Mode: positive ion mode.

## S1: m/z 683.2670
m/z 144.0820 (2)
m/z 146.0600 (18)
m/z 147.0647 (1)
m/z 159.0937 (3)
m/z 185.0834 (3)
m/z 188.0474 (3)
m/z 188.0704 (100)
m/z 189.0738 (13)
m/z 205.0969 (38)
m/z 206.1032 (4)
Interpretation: No annotation. Retention time: 66 s.

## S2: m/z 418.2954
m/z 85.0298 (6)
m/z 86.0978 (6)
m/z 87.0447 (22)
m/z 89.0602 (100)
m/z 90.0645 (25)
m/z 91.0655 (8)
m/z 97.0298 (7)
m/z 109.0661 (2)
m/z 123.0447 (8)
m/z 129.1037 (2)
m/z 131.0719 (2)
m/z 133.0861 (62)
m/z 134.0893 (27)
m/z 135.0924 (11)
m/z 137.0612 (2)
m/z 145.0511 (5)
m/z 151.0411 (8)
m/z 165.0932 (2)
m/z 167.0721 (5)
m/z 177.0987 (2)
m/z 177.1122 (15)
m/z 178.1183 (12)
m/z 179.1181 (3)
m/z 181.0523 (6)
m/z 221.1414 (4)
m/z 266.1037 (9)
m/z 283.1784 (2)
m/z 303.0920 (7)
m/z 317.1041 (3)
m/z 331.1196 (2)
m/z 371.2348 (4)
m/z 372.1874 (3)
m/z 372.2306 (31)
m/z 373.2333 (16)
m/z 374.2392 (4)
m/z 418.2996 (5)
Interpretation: Low-mass fragments fit 145.0511 C7H5N4+, 133.0861 C6H13O3+, 123.0447 C7H7O2+, 89.0602 C4H9O2+, 87.0447 C4H7O2+. Possible markers: 133.0861 (polyethylene glycol unit), 89.0602 (polyethylene glycol unit). Retention time: 123 s.

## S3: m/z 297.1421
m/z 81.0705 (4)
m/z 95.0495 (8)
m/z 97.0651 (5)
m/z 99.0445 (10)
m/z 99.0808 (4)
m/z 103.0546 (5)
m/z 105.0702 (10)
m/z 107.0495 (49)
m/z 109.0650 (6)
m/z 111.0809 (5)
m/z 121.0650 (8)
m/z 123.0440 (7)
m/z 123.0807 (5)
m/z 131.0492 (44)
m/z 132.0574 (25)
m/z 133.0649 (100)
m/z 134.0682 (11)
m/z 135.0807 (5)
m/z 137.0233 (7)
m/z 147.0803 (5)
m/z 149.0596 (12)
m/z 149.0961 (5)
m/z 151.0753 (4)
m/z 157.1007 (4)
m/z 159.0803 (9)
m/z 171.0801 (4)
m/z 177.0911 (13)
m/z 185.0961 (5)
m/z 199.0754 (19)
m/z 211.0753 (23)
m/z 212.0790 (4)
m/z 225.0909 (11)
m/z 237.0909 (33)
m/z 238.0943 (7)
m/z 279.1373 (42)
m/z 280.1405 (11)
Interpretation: Low-mass fragments fit 109.0650 C7H9O+, 105.0702 C8H9+, 99.0445 C5H7O2+, 95.0495 C6H7O+. Retention time: 134 s.

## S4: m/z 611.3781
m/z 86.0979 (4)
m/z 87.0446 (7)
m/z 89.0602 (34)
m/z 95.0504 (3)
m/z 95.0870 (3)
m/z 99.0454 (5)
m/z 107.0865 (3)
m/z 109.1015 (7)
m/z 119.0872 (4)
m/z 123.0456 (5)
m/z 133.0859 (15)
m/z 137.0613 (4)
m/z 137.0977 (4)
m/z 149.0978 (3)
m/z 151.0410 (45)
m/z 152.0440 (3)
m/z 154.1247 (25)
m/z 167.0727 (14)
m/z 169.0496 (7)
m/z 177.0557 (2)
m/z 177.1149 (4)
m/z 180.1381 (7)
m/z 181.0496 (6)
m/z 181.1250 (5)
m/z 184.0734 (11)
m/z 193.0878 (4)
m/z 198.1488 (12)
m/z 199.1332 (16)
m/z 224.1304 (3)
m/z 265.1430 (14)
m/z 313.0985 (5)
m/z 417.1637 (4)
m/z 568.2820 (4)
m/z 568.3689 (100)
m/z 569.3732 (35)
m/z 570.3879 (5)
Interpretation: Low-mass fragments fit 169.0496 C8H9O4+, 133.0859 C6H13O3+, 109.1015 C8H13+, 89.0602 C4H9O2+, 87.0446 C4H7O2+. Possible markers: 133.0859 (polyethylene glycol unit), 89.0602 (polyethylene glycol unit). Retention time: 184 s.

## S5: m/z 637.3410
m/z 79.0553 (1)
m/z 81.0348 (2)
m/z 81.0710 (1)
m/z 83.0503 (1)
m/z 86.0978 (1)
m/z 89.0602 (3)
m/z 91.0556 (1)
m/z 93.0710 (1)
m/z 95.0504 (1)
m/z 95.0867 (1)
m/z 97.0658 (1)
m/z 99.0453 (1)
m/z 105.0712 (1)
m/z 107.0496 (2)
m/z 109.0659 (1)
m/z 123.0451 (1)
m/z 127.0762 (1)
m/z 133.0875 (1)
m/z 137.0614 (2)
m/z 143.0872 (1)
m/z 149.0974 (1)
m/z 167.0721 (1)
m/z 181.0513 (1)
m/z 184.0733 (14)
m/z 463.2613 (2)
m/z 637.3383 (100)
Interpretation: Low-mass fragments fit 107.0496 C7H7O+, 89.0602 C4H9O2+. Possible markers: 89.0602 (polyethylene glycol unit). Retention time: 198 s.

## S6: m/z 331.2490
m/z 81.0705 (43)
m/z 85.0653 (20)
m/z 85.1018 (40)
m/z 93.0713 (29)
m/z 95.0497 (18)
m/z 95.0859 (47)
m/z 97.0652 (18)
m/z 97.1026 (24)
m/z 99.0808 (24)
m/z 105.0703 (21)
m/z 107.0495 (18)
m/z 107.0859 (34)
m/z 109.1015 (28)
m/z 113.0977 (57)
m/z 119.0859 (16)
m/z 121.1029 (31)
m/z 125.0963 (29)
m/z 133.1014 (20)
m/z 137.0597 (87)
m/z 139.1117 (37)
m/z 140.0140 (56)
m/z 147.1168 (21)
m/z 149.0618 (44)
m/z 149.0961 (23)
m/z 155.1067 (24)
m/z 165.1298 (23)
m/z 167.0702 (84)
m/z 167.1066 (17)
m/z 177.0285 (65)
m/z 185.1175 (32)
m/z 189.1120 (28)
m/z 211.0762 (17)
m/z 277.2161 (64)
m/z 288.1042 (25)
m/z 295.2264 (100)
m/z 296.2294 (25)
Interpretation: Low-mass fragments fit 155.1067 C9H15O2+, 139.1117 C9H15O+, 119.0859 C9H11+, 109.1015 C8H13+, 107.0859 C8H11+, 107.0495 C7H7O+, 105.0703 C8H9+, 99.0808 C6H11O+, 97.0652 C6H9O+, 95.0859 C7H11+, 95.0497 C6H7O+, 85.1018 C6H13+, 85.0653 C5H9O+, 81.0705 C6H9+. Candidate ion formulas, none certain: C18H35O5+, score 0.14. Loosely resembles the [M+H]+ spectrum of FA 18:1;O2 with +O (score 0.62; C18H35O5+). Retention time: 249 s.

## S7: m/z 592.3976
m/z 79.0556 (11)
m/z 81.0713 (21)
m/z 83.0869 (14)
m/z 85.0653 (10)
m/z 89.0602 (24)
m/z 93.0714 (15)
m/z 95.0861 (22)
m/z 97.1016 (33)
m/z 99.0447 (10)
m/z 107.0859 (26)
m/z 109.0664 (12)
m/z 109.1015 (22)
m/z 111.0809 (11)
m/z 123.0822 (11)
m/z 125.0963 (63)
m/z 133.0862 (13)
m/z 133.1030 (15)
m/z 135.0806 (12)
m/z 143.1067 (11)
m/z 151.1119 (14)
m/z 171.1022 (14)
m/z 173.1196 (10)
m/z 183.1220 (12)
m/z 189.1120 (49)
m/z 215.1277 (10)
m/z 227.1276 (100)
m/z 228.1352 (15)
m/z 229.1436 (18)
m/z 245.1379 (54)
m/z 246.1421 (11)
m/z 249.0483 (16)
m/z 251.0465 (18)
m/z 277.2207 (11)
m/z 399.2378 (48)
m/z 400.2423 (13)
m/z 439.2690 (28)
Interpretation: Low-mass fragments fit 171.1022 C9H15O3+, 151.1119 C10H15O+, 143.1067 C8H15O2+, 135.0806 C9H11O+, 133.0862 C6H13O3+, 111.0809 C7H11O+, 109.1015 C8H13+, 107.0859 C8H11+, 97.1016 C7H13+, 95.0861 C7H11+, 89.0602 C4H9O2+, 85.0653 C5H9O+. Possible markers: 89.0602 (polyethylene glycol unit). Candidate ion formulas, none certain: C30H59NO8P+, score 0.38. Retention time: 271 s.

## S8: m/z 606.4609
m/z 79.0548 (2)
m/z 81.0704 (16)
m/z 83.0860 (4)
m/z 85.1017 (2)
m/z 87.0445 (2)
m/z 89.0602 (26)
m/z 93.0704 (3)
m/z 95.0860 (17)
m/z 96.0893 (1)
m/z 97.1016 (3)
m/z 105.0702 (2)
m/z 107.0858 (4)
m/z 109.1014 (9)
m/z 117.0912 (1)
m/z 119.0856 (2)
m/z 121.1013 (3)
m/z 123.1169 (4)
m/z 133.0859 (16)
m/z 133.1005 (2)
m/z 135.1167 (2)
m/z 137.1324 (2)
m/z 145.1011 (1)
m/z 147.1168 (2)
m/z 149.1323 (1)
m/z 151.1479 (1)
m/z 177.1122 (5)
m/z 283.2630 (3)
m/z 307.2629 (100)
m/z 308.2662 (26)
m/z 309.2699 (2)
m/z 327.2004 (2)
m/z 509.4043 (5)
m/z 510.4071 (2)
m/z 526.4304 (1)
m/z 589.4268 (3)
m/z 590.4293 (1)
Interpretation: Low-mass fragments fit 133.0859 C6H13O3+, 109.1014 C8H13+, 95.0860 C7H11+, 89.0602 C4H9O2+, 81.0704 C6H9+. Possible markers: 133.0859 (polyethylene glycol unit), 89.0602 (polyethylene glycol unit). Retention time: 344 s.

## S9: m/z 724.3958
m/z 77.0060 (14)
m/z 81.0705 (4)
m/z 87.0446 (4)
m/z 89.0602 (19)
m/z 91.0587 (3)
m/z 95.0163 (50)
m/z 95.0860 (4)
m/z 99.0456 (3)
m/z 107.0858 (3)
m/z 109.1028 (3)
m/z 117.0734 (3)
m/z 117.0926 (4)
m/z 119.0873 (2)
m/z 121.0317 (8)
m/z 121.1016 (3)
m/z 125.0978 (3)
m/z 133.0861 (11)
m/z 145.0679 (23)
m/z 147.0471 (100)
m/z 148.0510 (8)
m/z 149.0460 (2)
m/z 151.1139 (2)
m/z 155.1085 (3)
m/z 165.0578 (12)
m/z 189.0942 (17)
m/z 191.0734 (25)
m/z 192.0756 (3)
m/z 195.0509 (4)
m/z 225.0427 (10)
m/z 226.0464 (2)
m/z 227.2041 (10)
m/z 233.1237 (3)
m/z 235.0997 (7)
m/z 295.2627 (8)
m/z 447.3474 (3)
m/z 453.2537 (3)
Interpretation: Low-mass fragments fit 133.0861 C6H13O3+, 89.0602 C4H9O2+. Possible markers: 89.0602 (polyethylene glycol unit). Retention time: 347 s.

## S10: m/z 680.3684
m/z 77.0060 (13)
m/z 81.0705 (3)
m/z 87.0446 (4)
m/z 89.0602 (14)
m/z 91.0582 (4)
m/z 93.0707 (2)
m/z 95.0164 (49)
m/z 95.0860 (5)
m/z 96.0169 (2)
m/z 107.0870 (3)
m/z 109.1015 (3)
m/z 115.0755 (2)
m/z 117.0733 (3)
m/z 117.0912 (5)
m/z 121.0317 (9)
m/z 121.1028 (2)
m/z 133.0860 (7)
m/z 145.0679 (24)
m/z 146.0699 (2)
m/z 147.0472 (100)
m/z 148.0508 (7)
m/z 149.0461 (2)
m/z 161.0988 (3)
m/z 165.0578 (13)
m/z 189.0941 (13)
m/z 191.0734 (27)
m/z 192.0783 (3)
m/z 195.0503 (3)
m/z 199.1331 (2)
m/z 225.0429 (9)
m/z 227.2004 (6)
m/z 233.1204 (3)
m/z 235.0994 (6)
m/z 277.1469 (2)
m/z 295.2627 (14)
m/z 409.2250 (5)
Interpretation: Low-mass fragments fit 133.0860 C6H13O3+, 89.0602 C4H9O2+. Candidate ion formulas, none certain: C32H58NO12S+, score 0.17. Retention time: 347 s.

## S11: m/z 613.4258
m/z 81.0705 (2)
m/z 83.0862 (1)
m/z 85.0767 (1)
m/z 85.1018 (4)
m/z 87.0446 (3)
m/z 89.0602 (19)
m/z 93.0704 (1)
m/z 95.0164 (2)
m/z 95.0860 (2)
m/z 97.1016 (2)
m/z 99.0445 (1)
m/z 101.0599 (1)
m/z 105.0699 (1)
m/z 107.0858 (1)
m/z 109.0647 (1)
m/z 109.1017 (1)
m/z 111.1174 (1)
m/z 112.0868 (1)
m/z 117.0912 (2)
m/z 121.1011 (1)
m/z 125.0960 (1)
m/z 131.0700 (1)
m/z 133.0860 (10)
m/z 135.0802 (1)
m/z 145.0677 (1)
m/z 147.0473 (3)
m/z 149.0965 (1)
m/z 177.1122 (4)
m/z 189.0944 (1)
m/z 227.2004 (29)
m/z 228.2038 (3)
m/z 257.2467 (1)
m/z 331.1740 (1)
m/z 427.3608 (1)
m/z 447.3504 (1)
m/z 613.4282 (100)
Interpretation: Best ion formula, uncertain: C32H62NaO9+. This ion alone may not settle the call. Retention time: 352 s.
Peaks: m/z 81.0705 C6H9+; m/z 83.0862 C6H11+; m/z 85.1018 C6H13+; m/z 87.0446 C4H7O2+; m/z 95.0860 C7H11+; m/z 97.1016 C7H13+; m/z 109.1017 C8H13+; m/z 117.0912 C6H13O2+; m/z 227.2004 C14H27O2+; m/z 613.4282 C32H62NaO9+ (precursor)

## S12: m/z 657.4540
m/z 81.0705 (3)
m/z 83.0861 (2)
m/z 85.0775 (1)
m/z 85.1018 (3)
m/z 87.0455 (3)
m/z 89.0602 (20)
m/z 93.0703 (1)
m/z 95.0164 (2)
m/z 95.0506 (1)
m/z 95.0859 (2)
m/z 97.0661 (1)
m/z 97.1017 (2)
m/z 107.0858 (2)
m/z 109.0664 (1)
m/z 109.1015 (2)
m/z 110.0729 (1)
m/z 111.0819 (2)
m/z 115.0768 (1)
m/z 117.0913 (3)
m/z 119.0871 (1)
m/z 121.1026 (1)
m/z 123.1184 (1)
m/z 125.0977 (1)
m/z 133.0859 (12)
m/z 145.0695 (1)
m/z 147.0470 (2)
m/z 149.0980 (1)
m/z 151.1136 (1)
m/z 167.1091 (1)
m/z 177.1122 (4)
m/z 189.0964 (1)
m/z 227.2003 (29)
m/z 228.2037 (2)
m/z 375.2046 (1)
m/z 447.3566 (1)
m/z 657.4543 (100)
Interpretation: Low-mass fragments fit 133.0859 C6H13O3+, 117.0913 C6H13O2+, 109.1015 C8H13+, 107.0858 C8H11+, 97.1017 C7H13+, 95.0859 C7H11+, 89.0602 C4H9O2+, 85.1018 C6H13+, 83.0861 C6H11+, 81.0705 C6H9+. Possible markers: 133.0859 (polyethylene glycol unit), 89.0602 (polyethylene glycol unit). Retention time: 353 s.

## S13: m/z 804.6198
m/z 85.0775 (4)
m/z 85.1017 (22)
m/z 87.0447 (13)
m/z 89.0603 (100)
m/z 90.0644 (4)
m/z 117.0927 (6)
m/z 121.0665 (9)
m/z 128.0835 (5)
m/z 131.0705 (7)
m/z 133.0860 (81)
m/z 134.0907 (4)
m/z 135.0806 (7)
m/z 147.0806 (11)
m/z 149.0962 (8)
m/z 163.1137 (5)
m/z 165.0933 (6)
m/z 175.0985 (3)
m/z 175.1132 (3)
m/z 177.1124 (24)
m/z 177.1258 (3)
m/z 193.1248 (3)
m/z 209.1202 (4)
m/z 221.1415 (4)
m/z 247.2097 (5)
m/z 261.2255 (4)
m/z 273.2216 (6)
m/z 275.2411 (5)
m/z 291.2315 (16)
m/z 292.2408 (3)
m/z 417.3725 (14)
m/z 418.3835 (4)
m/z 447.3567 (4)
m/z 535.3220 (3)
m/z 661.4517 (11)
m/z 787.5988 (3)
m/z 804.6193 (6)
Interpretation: [M+NH4]+ of C44H82O11; a weak lead is CCCCCCCCCCCCCCCCCCc1ccc(OCCOCCOCCOCCOCCOCCOCCOCCOCCOCCO)cc1 or something close to it. Retention time: 378 s.
Chance of each structure for C44H82O11 [M+NH4]+: CCCCCCCCCCCCCCCCCCc1ccc(OCCOCCOCCOCCOCCOCCOCCOCCOCCOCCO)cc1 32%; none of these 68%
Peaks: m/z 85.1017 C6H13+; m/z 87.0447 C4H7O2+; m/z 131.0705 C6H11O3+; m/z 135.0806 C9H11O+; m/z 147.0806 C10H11O+; m/z 149.0962 C10H13O+; m/z 273.2216 C19H29O+; m/z 291.2315 C19H31O2+; m/z 417.3725 C28H49O2+; m/z 661.4517 C35H65O11+; m/z 804.6193 C44H86NO11+ (precursor)

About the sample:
Listed for the study as a whole: Homo sapiens, environmental samples
Acquired on: Orbitrap (Q-Exactive)
Study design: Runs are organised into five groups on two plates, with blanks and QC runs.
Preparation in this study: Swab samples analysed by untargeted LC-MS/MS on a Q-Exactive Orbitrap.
Material: swab
Repository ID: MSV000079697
